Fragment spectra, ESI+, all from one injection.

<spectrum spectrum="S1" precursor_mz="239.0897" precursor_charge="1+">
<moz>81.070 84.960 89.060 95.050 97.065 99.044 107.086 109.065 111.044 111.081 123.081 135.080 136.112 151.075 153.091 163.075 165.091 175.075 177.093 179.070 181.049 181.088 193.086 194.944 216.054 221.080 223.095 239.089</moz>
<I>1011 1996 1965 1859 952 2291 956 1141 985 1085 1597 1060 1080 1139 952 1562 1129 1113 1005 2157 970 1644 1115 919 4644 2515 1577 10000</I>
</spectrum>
Precursor loses H2O to 221.080. Fragments with one fitting formula: 111.081 C7H11O+, 111.044 C6H7O2+, 109.065 C7H9O+, 107.086 C8H11+, 99.044 C5H7O2+, 97.065 C6H9O+, 95.050 C6H7O+, 89.060 C4H9O2+, 81.070 C6H9+. No confident formula. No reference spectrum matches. Retention time: 1.1 min.

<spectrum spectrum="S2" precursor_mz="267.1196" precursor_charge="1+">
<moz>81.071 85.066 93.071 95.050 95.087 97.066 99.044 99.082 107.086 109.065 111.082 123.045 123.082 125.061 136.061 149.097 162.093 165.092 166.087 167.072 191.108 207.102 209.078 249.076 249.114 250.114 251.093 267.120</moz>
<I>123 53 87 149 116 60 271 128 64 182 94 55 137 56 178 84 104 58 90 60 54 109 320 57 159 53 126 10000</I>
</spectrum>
Best ion formula, uncertain: C12H20NaO5+. This scan alone may not settle the call. Retention time: 1.1 min.

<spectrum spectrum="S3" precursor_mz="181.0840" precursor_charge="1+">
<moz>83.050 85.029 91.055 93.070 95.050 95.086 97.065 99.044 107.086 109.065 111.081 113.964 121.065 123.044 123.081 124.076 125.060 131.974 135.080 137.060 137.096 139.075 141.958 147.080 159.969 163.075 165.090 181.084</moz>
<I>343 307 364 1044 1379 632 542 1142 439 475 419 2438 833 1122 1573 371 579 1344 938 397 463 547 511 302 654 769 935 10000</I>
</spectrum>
Best ion formula, uncertain: C8H14NaO3+. The call may need more than this one scan. Confidence 0.60. Retention time: 1.1 min.
Annotated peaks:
- m/z 181.084 C8H14NaO3+ precursor
- m/z 139.075 C8H11O2+ (H3NaO lost)
- m/z 125.060 C7H9O2+ (CH5NaO lost)
- m/z 121.065 C8H9O+ (H5NaO2 lost)
- m/z 111.081 C7H11O+ (CH3NaO2 lost)
- m/z 109.065 C7H9O+ (CH5NaO2 lost)
- m/z 107.086 C8H11+ (H3NaO3 lost)
- m/z 99.044 C5H7O2+ (C3H7NaO lost)
- m/z 97.065 C6H9O+ (C2H5NaO2 lost)
- m/z 95.086 C7H11+ (CH3NaO3 lost)
- m/z 95.050 C6H7O+ (C2H7NaO2 lost)
- m/z 93.070 C7H9+ (CH5NaO3 lost)
- m/z 91.055 C7H7+ (CH7NaO3 lost)
- m/z 85.029 C4H5O2+ (C4H9NaO lost)
- m/z 83.050 C5H7O+ (C3H7NaO2 lost)

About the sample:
Listed for the study as a whole: Homo sapiens, environmental samples
MS platform: Orbitrap (Q-Exactive)
Study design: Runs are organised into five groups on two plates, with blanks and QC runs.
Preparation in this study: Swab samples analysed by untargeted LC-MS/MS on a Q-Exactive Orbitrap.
Material: swab
MassIVE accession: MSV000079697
